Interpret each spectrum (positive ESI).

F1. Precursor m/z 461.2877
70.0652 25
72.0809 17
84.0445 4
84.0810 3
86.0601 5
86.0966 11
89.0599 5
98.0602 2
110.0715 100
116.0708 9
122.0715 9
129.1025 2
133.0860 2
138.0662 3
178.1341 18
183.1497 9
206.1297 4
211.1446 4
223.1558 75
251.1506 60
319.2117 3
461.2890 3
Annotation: Low-mass fragments fit 122.0715 C6H8N3+, 116.0708 C5H10NO2+, 110.0715 C5H8N3+, 89.0599 C4H9O2+, 86.0966 C5H12N+, 72.0809 C4H10N+, 70.0652 C4H8N+. Often a marker: 110.0715 (histidine immonium), 70.0652 (proline immonium); isomers are possible. Candidate ion formulas, none certain: C23H37N6O4+ (98% of fragment height). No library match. RT = 3.7 min

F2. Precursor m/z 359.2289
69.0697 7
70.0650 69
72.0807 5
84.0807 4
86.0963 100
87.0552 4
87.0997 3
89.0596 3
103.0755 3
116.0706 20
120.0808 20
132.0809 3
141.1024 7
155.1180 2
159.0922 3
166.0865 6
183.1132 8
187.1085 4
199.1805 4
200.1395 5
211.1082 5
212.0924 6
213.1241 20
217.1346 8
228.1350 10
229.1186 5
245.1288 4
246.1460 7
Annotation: [M+H]+ of C16H30N4O5; a weak lead is Asn-Leu-Ile, CCC(C)C(NC(=O)C(CC(C)C)NC(=O)C(N)CC(N)=O)C(=O)O or something close to it. RT = 3.7 min

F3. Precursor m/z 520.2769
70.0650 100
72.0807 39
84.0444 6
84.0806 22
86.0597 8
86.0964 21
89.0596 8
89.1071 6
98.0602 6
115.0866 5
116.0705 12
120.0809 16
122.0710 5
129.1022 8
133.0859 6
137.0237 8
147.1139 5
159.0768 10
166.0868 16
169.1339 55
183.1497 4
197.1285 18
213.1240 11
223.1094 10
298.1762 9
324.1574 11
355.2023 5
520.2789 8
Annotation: Tentative composition C25H38N5O7+. A better scan would help confirm this. RT = 3.7 min

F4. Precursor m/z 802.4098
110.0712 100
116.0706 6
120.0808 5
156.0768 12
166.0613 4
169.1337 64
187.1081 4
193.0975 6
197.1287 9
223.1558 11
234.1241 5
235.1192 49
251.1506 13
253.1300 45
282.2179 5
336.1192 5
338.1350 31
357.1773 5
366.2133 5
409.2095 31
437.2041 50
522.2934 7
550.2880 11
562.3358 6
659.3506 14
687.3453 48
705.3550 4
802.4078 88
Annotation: Ion C37H56N9O11+, likely [M+H]+ of C37H55N9O11; structure open. RT = 3.8 min

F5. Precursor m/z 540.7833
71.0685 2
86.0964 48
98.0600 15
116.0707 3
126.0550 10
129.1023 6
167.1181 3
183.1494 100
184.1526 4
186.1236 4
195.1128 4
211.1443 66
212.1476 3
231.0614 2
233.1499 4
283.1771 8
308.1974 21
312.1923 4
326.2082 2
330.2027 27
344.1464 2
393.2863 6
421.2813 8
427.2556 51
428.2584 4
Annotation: Low-mass fragments fit 129.1023 C6H13N2O+, 126.0550 C6H8NO2+, 98.0600 C5H8NO+, 86.0964 C5H12N+. Often a marker: 86.0964 (leucine or isoleucine immonium); isomers are possible. Formula: undetermined. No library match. RT = 3.8 min

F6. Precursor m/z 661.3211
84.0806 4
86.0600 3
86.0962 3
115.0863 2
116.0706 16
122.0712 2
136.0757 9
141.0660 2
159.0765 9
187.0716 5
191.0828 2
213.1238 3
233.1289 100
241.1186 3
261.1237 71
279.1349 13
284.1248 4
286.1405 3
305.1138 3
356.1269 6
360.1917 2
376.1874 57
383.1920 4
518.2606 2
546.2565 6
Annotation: Fragment formulas: 261.1237 C14H17N2O3+, 233.1289 C13H17N2O2+. Tentative composition C31H45N6O10+. RT = 3.7 min

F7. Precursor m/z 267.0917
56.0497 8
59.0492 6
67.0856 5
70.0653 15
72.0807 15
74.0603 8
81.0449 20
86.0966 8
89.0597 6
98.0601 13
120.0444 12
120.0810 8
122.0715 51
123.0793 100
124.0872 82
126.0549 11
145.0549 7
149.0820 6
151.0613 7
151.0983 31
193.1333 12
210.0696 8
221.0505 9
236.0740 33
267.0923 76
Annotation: Candidate ion formulas, none certain: C11H15N4O2S+ (86% of fragment height). Top candidate: [M+H]+ of C11H14N4O2S. If C11H15N4O2S+: peaks explained: 151.0983 C7H11N4+, 124.0872 C6H10N3+, 122.0715 C6H8N3+, 81.0449 C4H5N2+. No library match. RT = 3.8 min

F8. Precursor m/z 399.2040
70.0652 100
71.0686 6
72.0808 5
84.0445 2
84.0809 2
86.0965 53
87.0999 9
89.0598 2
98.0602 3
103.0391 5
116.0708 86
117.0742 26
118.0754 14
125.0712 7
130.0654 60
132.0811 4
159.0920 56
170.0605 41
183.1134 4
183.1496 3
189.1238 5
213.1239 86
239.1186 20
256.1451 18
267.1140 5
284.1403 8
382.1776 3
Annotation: [M+H]+ of C21H26N4O4; probably NC(Cc1c[nH]c2ccccc12)C(=O)N1CCCC1C(=O)N1CCCC1C(=O)O or a near isomer. Likely class: Polypeptides. RT = 3.8 min.
Chance of each structure for C21H26N4O4 [M+H]+: 0.74 NC(Cc1c[nH]c2ccccc12)C(=O)N1CCCC1C(=O)N1CCCC1C(=O)O | 0.26 something else

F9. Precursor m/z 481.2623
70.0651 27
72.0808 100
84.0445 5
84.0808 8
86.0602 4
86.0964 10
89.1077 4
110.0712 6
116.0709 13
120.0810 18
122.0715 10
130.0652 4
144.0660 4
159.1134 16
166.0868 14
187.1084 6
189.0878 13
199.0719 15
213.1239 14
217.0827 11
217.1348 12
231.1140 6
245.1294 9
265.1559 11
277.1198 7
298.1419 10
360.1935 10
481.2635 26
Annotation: Low-mass fragments fit 166.0868 C9H12NO2+, 159.1134 C7H15N2O2+, 122.0715 C6H8N3+, 120.0810 C8H10N+, 116.0709 C5H10NO2+, 86.0964 C5H12N+, 72.0808 C4H10N+, 70.0651 C4H8N+. Often a marker: 120.0810 (phenylalanine immonium), 70.0651 (proline immonium); isomers are possible. Formula: undetermined. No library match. RT = 3.8 min

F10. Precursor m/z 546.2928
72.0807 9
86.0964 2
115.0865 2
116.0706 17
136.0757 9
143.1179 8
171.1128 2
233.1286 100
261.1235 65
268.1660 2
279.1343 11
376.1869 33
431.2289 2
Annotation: Fragment formulas: 261.1235 C14H17N2O3+, 233.1286 C13H17N2O2+. [M+H]+ of C27H39N5O7; a weak lead is CC(N)C(=O)NC(C(=O)N1CCCC1C(=O)NC(Cc1ccc(O)cc1)C(=O)N1CCCC1C(=O)O)C(C)C or something close to it. RT = 3.8 min.
Chance of each structure for C27H39N5O7 [M+H]+: 0.62 CC(N)C(=O)NC(C(=O)N1CCCC1C(=O)NC(Cc1ccc(O)cc1)C(=O)N1CCCC1C(=O)O)C(C)C | 0.38 something else

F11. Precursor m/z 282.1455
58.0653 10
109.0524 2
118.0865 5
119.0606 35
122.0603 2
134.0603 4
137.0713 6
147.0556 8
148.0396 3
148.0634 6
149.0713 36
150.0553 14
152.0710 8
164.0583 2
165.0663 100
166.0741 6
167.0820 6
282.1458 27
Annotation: Tentative composition C13H20N3O4+. RT = 3.7 min

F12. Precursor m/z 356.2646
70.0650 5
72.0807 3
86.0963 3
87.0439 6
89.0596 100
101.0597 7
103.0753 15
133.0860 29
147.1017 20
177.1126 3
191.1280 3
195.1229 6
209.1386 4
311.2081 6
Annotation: Main product ions: 147.1017 C7H15O3+, 103.0753 C5H11O2+, 101.0597 C5H9O2+, 89.0596 C4H9O2+. Tentative composition C16H38NO7+. RT = 3.8 min

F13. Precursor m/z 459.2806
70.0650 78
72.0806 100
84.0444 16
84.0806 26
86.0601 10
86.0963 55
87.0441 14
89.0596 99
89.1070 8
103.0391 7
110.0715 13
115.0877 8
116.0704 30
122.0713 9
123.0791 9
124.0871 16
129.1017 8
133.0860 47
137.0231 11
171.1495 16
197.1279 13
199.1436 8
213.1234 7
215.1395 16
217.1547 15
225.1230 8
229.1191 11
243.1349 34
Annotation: Tentative composition C21H39N4O7+. A better scan would help confirm this. RT = 3.8 min

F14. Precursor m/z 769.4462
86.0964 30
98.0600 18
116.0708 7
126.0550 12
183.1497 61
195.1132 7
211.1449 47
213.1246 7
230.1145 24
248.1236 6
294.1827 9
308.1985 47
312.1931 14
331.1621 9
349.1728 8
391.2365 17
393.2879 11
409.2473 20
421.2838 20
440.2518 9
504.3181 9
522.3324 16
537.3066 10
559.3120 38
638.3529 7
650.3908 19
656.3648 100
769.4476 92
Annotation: [M+H]+ of C35H60N8O11; a weak lead is CCC(C)C(N)C(=O)N1CCCC1C(=O)N1CCCC1C(=O)NC(CC(C)C)C(=O)NC(C(=O)NC(CCC(N)=O)C(=O)NC(C(=O)O)C(C)O)C(C)O or something close to it. RT = 3.8 min.
Chance of each structure for C35H60N8O11 [M+H]+: 0.11 CCC(C)C(N)C(=O)N1CCCC1C(=O)N1CCCC1C(=O)NC(CC(C)C)C(=O)NC(C(=O)NC(CCC(N)=O)C(=O)NC(C(=O)O)C(C)O)C(C)O | 0.89 something else

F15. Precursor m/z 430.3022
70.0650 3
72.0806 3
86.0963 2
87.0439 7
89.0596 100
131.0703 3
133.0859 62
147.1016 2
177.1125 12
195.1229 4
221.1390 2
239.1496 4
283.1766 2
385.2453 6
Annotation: Tentative composition C19H44NO9+. RT = 3.8 min.
Chance of each structure for C19H40O9 [M+NH4]+: 0.12 CC(C)OCCOCCOCCOCCOCCOCCOCCOCCO | 0.04 CCCOCCOCCOCCOCCOCCOCCOCCOCCO | 0.84 something else

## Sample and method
Sample origin: Burkholderia
Instrument: Orbitrap ID-X
Method: Orbitrap ID-X LC-MS/MS
Extract: XAD resin
Title: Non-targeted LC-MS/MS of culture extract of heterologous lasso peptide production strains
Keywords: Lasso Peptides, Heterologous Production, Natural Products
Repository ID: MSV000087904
